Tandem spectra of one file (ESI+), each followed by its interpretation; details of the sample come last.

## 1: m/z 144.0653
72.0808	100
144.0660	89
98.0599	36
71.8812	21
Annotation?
Ion C6H10NO3+, likely [M+H]+ of C6H9NO3; structure open. The spectrum may be mixed. tR 653 s. Energy setting: 50.
Structure candidates for C6H9NO3 [M+H]+, most likely first: Trimethadione, CN1C(=O)OC(C)(C)C1=O 0.38 | not listed 0.62
Peaks: 144.0660: C6H10NO3+ (precursor) | 98.0599: C5H8NO+ (CH2O2 lost) | 72.0808: C4H10N+ (C2O3 lost)

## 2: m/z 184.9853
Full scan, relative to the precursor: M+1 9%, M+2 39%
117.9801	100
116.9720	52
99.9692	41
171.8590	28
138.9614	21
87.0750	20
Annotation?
Reads as inorganic or metal-containing ion. tR 654 s. Energy setting: 50.

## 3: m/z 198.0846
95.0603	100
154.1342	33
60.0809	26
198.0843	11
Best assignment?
[M+Na]+ of C6H13N3O3, probably Citrulline, NC(=O)NCCCC(N)C(=O)O. Another ion of the same compound would help confirm this. The spectrum may be mixed. tR 654 s. Energy setting: 50.
Peaks: 198.0843: C6H13N3NaO3+ (precursor) | 95.0603: C5H7N2+ | 60.0809: C3H10N+

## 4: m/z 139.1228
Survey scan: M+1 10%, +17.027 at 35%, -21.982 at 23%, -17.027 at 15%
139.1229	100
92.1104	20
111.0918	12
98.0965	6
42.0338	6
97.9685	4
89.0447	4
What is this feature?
Ion formula C8H15N2+; adduct and structure open. tR 654 s. Energy setting: 50.

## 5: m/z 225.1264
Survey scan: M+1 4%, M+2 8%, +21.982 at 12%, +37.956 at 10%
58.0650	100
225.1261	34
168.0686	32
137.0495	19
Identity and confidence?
Ion C8H21N2O3S+, likely [M+H]+ of C8H20N2O3S; structure open. tR 654 s. Energy setting: 50.
Peaks: 225.1261: C8H21N2O3S+ (precursor) | 168.0686: C5H14NO3S+ (C3H7N lost) | 58.0650: C3H8N+

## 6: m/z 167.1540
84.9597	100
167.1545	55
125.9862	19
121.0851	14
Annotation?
Best ion formula, uncertain: C10H19N2+. Much of the strong signal is not assigned to this ion. The spectrum may be mixed. tR 654 s. Energy setting: 50.

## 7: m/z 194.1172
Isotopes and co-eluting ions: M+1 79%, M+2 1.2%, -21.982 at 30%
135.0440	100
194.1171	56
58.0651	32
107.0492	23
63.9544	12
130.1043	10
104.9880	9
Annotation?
Neutral losses: C3H9N to 135.0440. Fragments with one fitting formula: 107.0492 C7H7O+, 58.0651 C3H8N+. tR 655 s. Energy setting: 50.

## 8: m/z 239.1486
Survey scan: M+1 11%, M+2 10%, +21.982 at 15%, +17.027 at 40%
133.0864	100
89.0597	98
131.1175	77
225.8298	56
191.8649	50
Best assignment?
Tentatively pentaethylene glycol, OCCOCCOCCOCCOCCO (C10H22O6, [M+H]+). tR 655 s. Energy setting: 50.
Structure candidates for C10H22O6 [M+H]+, most likely first: pentaethylene glycol, OCCOCCOCCOCCOCCO 0.52 | not listed 0.48
Peaks: 133.0864: C6H13O3+ | 89.0597: C4H9O2+

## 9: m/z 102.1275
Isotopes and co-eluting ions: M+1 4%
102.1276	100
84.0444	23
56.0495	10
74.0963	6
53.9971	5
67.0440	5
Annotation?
Ion formula C6H16N+; adduct and structure open. tR 655 s. Energy setting: 50.

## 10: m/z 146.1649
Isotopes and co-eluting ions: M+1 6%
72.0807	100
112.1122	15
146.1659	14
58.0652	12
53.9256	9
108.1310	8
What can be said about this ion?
[M+H]+ of C7H19N3; probably spermidine, NCCCCNCCCN or a near isomer. Likely class: Organonitrogen compounds. tR 655 s. Energy setting: 50.
Structure candidates for C7H19N3 [M+H]+, most likely first: spermidine, NCCCCNCCCN 0.48 | not listed 0.52
Peaks: 146.1659: C7H20N3+ (precursor) | 72.0807: C4H10N+ (C3H10N2 lost) | 58.0652: C3H8N+ (C4H12N2 lost)

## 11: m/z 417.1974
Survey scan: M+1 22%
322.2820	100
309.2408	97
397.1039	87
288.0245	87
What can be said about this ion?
Ion formula C17H29N4O8+; adduct and structure open. This scan alone may not settle the call. Much of the strong signal is not assigned to this ion. tR 655 s. Energy setting: 50.

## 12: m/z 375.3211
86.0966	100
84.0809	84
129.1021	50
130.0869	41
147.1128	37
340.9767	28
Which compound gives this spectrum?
Best ion formula, uncertain: C20H43N2O4+. This scan alone may not settle the call. The spectrum may be mixed. tR 655 s. Energy setting: 50.
Peaks: 147.1128: C6H15N2O2+ | 130.0869: C6H12NO2+ | 129.1021: C6H13N2O+ | 86.0966: C5H12N+ | 84.0809: C5H10N+

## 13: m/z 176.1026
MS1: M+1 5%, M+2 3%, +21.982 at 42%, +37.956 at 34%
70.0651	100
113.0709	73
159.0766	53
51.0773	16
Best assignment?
[M+H]+ of C6H13N3O3, probably Citrulline, NC(=O)NCCCC(N)C(=O)O. tR 656 s. Energy setting: 50.
Structure candidates for C6H13N3O3 [M+H]+, most likely first: Citrulline, NC(=O)NCCCC(N)C(=O)O 0.80 | not listed 0.20
Peaks: 159.0766: C6H11N2O3+ (NH3 lost) | 113.0709: C5H9N2O+ (CH5NO2 lost) | 70.0651: C4H8N+

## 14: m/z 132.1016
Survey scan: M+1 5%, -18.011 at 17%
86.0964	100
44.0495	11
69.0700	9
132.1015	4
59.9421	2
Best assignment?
[M+H]+ of C6H13NO2; probably Leucine, CC(C)CC(N)C(=O)O or a near isomer. Likely class: Carboxylic acids and derivatives. tR 656 s. Energy setting: 50.
Structure candidates for C6H13NO2 [M+H]+, most likely first: Leucine, CC(C)CC(N)C(=O)O 0.82 | not listed 0.18
Peaks: 132.1015: C6H14NO2+ (precursor) | 86.0964: C5H12N+ (CH2O2 lost) | 69.0700: C5H9+ (CH5NO2 lost) | 44.0495: C2H6N+ (C4H8O2 lost)

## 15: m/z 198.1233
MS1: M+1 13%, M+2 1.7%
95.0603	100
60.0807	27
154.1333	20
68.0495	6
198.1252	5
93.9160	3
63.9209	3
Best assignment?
[M+H]+ of C9H15N3O2, probably Hercynine, C[N+](C)(C)C(Cc1cnc[nH]1)C(=O)[O-]. Likely class: Carboxylic acids and derivatives. tR 656 s. Energy setting: 50.
Structure candidates for C9H15N3O2 [M+H]+, most likely first: Hercynine, C[N+](C)(C)C(Cc1cnc[nH]1)C(=O)[O-] 0.71 | not listed 0.29
Peaks: 198.1252: C9H16N3O2+ (precursor) | 154.1333: C8H16N3+ (CO2 lost) | 95.0603: C5H7N2+ | 68.0495: C4H6N+ | 60.0807: C3H10N+ protonated trimethylamine

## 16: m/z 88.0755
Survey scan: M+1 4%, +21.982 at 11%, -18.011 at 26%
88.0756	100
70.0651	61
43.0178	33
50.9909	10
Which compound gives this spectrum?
Ion C4H10NO+, likely [M+H]+ of C4H9NO; structure open. tR 656 s. Energy setting: 50.
Structure candidates for C4H9NO [M+H]+, most likely first: 3-aminobut-3-en-2-ol, C=C(N)C(C)O 0.13 | 2-(1-Aziridinyl)ethanol, OCCN1CC1 0.06 | (1-methylaziridin-2-yl)methanol, CN1CC1CO 0.05 | not listed 0.76
Peaks: 88.0756: C4H10NO+ (precursor) | 70.0651: C4H8N+ (H2O lost) | 43.0178: C2H3O+ (C2H7N lost)

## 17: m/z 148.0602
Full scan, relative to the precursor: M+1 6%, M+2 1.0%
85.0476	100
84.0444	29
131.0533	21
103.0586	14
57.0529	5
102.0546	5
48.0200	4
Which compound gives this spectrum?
Ion formula C5H10NO4+; adduct and structure open. Much of the strong signal is not assigned to this ion. tR 656 s. Energy setting: 50.

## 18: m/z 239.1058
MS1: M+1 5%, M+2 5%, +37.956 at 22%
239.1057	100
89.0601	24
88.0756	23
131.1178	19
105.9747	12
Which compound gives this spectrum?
[M+H]+ of C8H18N2O4S, probably 4-(2-Hydroxyethyl)-1-piperazineethanesulfonic acid, O=S(=O)(O)CCN1CCN(CCO)CC1. tR 657 s. Energy setting: 50.
Structure candidates for C8H18N2O4S [M+H]+, most likely first: 4-(2-Hydroxyethyl)-1-piperazineethanesulfonic acid, O=S(=O)(O)CCN1CCN(CCO)CC1 0.89 | not listed 0.11
Peaks: 239.1057: C8H19N2O4S+ (precursor) | 131.1178: C6H15N2O+ | 89.0601: C4H9O2+ | 88.0756: C4H10NO+

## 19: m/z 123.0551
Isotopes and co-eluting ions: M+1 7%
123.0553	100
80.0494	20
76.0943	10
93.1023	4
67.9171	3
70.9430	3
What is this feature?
Ion C6H7N2O+, likely [M+H]+ of C6H6N2O; structure open. tR 657 s. Energy setting: 50.
Structure candidates for C6H6N2O [M+H]+, most likely first: Nicotinamide, NC(=O)c1cccnc1 0.43 | 4H-pyrrolo[1,2-e][1,2,5]oxadiazine, C1=NOc2cccn2C1 0.08 | Isonicotinamide, NC(=O)c1ccncc1 0.08 | not listed 0.41
Peaks: 123.0553: C6H7N2O+ (precursor) | 80.0494: C5H6N+ (HNCO lost)

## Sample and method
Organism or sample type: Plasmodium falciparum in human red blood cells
Mass spectrometer: Thermo Orbitrap Exploris 240
Sample metadata: material: red blood cells; dose: 41 µM; time: 12 h; strain: PfD7-GFP; health: infected; chromatography: HILIC; Atlantis Premier BEH Z-HILIC (100 x 2.1mm, 1.7um)
Dataset: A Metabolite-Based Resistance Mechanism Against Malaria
